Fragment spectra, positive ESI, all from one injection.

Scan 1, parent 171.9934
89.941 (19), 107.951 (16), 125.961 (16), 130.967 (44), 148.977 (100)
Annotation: Likely inorganic or metal-containing ion. Eluted at 14.0 min.

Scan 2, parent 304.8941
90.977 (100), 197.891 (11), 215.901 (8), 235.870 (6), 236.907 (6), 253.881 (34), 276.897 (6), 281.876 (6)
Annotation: Likely inorganic or metal-containing ion. Eluted at 14.0 min.

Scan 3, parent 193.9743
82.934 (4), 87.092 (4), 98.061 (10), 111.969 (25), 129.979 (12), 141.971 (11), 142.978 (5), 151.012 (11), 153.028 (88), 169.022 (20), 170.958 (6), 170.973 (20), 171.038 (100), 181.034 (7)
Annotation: Likely inorganic or metal-containing ion. This scan alone may not settle the call. Eluted at 14.0 min.

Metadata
Species: Mus musculus
Acquired on: Q Exactive
Preparation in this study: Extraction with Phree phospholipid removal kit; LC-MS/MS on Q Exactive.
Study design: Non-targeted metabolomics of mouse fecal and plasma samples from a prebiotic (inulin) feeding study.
Extract: Phree phospholipid removal kit
Treatment: inulin prebiotic
Material: plasma
Project: Plasma and Fecal Samples
